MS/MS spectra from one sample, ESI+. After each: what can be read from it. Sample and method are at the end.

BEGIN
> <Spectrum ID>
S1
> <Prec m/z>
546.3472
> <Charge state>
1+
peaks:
73.0286 ... 0.09 <C3H5O2+>
73.0651 ... 0.03
87.0441 ... 0.30 <C4H7O2+>
89.0597 ... 1.00 <C4H9O2+>
103.0389 ... 0.08 <C4H7O3+>
113.0593 ... 0.05 <C6H9O2+>
115.0753 ... 0.20 <C6H11O2+>
131.0703 ... 0.04 <C6H11O3+>
133.0859 ... 0.53
145.0495 ... 0.03
175.0973 ... 0.03
177.1122 ... 0.11 <C8H17O4+>
233.1039 ... 0.03
447.3478 ... 0.04
506.2655 ... 0.03
END
Tentatively C=COCCOCCOCCOCCOCCOCCOCCOCCOCCOCCOCCO (C24H48O12, [M+NH4]+). Estimated probability 0.53. Retention time: 3.3 min.
Structure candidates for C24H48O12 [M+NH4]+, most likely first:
  C=COCCOCCOCCOCCOCCOCCOCCOCCOCCOCCOCCO, p=53%
  something else, p=47%

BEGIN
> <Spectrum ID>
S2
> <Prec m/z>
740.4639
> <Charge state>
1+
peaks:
87.0441 ... 0.20 <C4H7O2+>
89.0597 ... 1.00 <C4H9O2+ (*CCOCCO)>
131.0703 ... 0.05 <C6H11O3+>
133.0859 ... 0.55
175.0964 ... 0.03
177.1121 ... 0.13 <C8H17O4+ (*CCOCCOCCOCCO)>
END
[M+NH4]+ of C32H66O17, probably HO-PEG16-OH, OCCOCCOCCOCCOCCOCCOCCOCCOCCOCCOCCOCCOCCOCCOCCOCCO. Likely class: Organooxygen compounds. Estimated probability 0.84. Retention time: 3.3 min.
Structure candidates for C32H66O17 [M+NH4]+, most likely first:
  HO-PEG16-OH, OCCOCCOCCOCCOCCOCCOCCOCCOCCOCCOCCOCCOCCOCCOCCOCCO, p=84%
  something else, p=16%

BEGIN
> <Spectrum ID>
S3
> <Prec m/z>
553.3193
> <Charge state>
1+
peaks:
87.0442 ... 0.29 <C4H7O2+>
89.0598 ... 0.85 <C4H9O2+>
103.0389 ... 0.12 <C4H7O3+>
111.0420 ... 0.30 <C4H8NaO2+>
127.0366 ... 0.18 <C4H8NaO3+>
133.0860 ... 0.36
155.0676 ... 0.27 <C6H12NaO3+>
171.0325 ... 0.12
171.0626 ... 0.19 <C6H12NaO4+>
199.0942 ... 0.22 <C8H16NaO4+>
215.0900 ... 0.13 <C8H16NaO5+>
243.1204 ... 0.25 <C10H20NaO5+>
271.1515 ... 0.12 <C12H24NaO5+>
331.1732 ... 0.12 <C14H28NaO7+>
419.2256 ... 0.17 <C18H36NaO9+>
463.2518 ... 1.00 <C20H40NaO10+>
479.2447 ... 0.21 <C20H40NaO11+>
493.2622 ... 0.66 <C21H42NaO11+>
END
Best ion formula, uncertain: C24H50NaO12+. Estimated probability 0.56. Retention time: 3.3 min.

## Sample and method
Organism or sample type: Homo sapiens
Acquired on: Q Exactive
Study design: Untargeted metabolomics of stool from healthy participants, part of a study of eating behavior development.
Sample: extract: ethanol-water (9:1); material: stool; clinical group: healthy; method: C18 RP-UHPLC, Q Exactive, positive mode
Data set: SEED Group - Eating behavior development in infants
